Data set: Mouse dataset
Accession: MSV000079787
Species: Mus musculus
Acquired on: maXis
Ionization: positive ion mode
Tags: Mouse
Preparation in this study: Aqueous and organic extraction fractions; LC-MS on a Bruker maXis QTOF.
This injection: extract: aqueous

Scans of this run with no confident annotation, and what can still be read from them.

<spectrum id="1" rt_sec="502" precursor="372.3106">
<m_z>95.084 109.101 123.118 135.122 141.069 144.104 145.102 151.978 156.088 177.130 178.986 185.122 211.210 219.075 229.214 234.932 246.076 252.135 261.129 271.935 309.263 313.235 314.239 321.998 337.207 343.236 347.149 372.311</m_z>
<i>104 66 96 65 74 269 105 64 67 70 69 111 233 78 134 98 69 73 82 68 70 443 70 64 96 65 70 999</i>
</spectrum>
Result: Neutral losses: C3H9N to 313.235. Best ion formula, uncertain: C21H42NO4+.

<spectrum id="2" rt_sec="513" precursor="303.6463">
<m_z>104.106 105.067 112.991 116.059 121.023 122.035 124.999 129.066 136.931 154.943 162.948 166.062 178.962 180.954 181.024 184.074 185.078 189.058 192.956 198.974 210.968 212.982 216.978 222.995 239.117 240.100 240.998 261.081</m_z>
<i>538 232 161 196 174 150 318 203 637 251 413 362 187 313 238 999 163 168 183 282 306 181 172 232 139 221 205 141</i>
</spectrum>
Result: No formula scored well. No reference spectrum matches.

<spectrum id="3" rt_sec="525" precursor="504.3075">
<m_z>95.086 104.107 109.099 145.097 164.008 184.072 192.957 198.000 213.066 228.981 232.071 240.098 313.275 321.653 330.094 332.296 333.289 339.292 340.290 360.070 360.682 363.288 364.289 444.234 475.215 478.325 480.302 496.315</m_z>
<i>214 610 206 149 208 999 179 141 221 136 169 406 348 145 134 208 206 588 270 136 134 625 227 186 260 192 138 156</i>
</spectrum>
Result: Neutral losses: C2H8NO4P to 363.288. Best ion formula, uncertain: C25H47NO7P+.

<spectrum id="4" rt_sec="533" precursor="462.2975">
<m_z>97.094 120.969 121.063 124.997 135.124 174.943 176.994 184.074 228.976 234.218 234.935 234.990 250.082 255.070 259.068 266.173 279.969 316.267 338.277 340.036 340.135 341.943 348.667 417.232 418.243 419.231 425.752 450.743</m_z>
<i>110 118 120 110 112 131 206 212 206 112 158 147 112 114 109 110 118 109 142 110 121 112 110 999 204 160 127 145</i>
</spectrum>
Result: Best ion formula, uncertain: C25H45KNO4+. This ion alone may not settle the call. Much of the strong signal is not assigned to this ion.

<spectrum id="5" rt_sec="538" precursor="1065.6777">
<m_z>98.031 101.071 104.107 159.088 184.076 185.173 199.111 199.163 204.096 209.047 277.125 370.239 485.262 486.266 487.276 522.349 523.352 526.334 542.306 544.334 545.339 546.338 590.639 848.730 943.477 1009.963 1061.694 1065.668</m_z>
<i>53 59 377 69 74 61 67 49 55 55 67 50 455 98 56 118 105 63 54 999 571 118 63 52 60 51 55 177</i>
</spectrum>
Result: Composition C52H104N2NaO14P2+; not identified further. Much of the strong signal is not assigned to this ion.

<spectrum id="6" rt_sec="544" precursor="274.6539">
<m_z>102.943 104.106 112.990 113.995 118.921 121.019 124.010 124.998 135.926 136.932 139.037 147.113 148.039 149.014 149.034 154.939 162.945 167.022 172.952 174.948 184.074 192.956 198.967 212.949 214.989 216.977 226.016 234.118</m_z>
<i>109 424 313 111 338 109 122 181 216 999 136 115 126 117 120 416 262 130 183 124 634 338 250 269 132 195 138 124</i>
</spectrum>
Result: No formula scored well. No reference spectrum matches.

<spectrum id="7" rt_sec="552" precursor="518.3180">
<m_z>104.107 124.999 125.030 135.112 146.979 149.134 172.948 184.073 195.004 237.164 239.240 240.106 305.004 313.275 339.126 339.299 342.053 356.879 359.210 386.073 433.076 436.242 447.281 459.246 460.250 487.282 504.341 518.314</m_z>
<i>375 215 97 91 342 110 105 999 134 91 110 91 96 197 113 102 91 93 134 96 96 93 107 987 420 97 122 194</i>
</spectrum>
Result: Neutral losses: C3H9N to 459.246. Best ion formula, uncertain: C24H50NNaO7P+.

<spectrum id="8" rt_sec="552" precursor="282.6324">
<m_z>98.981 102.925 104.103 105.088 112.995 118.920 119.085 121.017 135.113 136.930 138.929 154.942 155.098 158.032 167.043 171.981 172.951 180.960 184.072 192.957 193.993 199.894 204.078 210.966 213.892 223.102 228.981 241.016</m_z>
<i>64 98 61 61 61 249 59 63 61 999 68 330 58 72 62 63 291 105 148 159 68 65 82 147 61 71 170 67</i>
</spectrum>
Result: Reads as inorganic or metal-containing ion.

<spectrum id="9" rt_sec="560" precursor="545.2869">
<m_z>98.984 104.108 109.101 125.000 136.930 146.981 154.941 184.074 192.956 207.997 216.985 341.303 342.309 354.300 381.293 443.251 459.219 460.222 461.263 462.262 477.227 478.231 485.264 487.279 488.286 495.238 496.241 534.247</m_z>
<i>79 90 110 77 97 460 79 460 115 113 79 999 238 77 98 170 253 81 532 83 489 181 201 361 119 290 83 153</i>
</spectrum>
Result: Neutral losses: C2H4O2 to 485.264, C5H8 to 477.227. By mass alone: 104.108 C5H14NO+. No formula scored well. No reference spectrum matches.

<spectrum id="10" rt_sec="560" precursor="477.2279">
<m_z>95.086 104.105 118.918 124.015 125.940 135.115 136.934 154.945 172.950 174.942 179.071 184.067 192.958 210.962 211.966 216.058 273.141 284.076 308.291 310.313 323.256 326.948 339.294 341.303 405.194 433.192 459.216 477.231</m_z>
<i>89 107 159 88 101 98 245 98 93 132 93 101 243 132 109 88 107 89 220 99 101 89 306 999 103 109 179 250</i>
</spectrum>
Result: Neutral losses: H2O to 459.216. By mass alone: 95.086 C7H11+. No formula scored well. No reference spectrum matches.

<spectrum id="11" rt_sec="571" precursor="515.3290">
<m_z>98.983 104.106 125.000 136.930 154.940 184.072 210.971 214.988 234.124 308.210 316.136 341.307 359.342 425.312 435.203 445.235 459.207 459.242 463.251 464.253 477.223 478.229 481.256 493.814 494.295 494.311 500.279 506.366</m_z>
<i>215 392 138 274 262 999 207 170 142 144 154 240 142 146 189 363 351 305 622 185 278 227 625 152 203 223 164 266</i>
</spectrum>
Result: By mass alone: 104.106 C5H14NO+. Commonly read as 104.106 (choline), though other structures fit. No formula scored well. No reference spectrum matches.

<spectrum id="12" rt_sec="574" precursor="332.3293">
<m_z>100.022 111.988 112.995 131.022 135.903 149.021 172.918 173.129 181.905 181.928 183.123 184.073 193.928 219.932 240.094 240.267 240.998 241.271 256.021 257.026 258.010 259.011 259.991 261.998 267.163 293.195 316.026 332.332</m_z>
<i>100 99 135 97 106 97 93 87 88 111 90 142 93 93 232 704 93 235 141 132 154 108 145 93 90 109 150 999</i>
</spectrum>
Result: [M]+ of C23H42N; a weak lead is Benzyl-dimethyl-tetradecylammonium, CCCCCCCCCCCCCC[N+](C)(C)Cc1ccccc1 or something close to it. Much of the strong signal is not assigned to this ion.

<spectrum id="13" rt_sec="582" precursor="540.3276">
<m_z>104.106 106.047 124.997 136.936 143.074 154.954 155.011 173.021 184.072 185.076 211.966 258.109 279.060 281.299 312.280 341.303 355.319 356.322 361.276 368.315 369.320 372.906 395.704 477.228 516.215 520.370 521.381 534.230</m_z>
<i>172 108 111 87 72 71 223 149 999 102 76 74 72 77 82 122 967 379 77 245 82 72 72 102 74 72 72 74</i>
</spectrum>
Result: Tentatively the lipid LPS 19:0 (C25H50NO9P, [M+H]+).

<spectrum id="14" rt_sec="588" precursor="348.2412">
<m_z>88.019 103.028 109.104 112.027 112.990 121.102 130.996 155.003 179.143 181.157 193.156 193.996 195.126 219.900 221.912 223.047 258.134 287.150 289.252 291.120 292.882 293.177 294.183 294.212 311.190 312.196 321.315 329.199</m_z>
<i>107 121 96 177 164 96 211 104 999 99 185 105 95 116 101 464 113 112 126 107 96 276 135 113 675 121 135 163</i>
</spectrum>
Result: Neutral losses: 3 H2O to 294.212. By mass alone: 121.102 C9H13+. No formula scored well. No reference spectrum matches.

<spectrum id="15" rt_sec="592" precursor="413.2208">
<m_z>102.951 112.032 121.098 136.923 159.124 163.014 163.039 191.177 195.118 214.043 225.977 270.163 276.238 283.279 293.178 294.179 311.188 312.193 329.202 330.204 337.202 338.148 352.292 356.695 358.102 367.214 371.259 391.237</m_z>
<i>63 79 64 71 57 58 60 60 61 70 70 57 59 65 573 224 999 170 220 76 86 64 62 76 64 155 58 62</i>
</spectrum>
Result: Neutral losses: CH2O2 to 367.214. Ranked ion formulas (unconfirmed): C19H33N4O4S+, score 0.16. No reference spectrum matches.
